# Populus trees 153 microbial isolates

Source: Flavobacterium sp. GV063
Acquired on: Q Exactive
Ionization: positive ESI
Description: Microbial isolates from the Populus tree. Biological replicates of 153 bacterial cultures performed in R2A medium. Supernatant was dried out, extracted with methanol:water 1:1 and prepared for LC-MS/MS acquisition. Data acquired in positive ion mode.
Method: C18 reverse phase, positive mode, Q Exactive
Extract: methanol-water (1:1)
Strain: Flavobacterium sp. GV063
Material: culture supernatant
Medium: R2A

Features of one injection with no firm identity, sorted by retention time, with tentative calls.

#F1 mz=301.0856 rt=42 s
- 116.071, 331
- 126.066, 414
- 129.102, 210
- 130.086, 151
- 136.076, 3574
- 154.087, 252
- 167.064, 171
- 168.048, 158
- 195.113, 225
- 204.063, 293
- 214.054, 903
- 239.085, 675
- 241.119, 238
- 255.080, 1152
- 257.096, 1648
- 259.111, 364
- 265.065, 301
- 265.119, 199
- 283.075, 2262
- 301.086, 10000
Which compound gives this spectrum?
Mass differences fit H2O to 283.075, CO2 to 257.096, CH2O2 to 255.080. Fragments: 283.075 C12H15N2O4S+, 257.096 C11H17N2O3S+, 136.076 C8H10NO+. Tentative composition C12H17N2O5S+.

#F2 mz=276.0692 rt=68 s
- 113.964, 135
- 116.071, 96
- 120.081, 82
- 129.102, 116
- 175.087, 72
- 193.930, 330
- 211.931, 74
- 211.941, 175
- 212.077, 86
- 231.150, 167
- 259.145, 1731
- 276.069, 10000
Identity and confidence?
By mass alone: 116.071 C5H10NO2+.

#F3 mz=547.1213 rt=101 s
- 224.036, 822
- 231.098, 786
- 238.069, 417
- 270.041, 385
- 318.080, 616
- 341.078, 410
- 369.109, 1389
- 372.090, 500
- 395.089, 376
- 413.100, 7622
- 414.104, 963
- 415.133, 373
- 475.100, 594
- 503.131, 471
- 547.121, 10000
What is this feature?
Ranked ion formulas (unconfirmed): C16H29N4O13P2+, score 0.22.

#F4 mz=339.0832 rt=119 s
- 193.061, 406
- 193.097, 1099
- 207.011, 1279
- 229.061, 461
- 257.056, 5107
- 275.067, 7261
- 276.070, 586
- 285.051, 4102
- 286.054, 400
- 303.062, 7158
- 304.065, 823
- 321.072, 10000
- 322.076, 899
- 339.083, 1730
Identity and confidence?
Mass differences fit H2O to 321.072, 2 H2O to 303.062, 3 H2O to 285.051, CH2O2 + H2O to 275.067. Ranked ion formulas (unconfirmed): C14H15N2O8+, score 0.51. The first would be C14H14N2O8 as [M+H]+. Under C14H15N2O8+: assigned ions: 321.072 C14H13N2O7+, 275.067 C13H11N2O5+.

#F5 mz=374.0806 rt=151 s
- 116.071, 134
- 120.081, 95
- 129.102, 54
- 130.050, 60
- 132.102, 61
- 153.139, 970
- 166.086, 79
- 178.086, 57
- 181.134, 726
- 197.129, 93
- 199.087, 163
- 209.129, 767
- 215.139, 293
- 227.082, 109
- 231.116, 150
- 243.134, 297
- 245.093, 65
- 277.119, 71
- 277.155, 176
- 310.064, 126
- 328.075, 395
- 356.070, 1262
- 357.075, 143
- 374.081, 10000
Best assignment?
Mass differences fit H2O to 356.070, CH2O2 to 328.075. By mass alone: 153.139 C9H17N2+, 120.081 C8H10N+, 116.071 C5H10NO2+.

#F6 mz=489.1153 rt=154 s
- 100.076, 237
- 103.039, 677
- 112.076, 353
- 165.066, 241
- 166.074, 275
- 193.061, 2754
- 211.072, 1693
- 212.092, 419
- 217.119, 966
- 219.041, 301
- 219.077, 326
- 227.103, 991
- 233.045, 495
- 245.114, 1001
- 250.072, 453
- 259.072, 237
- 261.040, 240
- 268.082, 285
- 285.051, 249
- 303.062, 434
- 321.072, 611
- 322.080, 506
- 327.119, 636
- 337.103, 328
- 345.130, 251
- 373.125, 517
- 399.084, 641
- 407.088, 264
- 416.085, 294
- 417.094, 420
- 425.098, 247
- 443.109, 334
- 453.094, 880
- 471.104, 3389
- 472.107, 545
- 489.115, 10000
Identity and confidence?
Mass differences fit H2O to 471.104, 2 H2O to 453.094. Ranked ion formulas (unconfirmed): C22H21N2O11+, score 0.53. Under C22H21N2O11+: fragments: 471.104 C22H19N2O10+, 193.061 C9H9N2O3+.

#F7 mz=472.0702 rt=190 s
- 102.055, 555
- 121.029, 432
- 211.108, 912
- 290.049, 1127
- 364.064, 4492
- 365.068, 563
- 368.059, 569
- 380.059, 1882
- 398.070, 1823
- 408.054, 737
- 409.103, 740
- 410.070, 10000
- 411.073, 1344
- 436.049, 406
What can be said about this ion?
Mass differences fit C2H2O3 to 398.070. By mass alone: 102.055 C4H8NO2+.
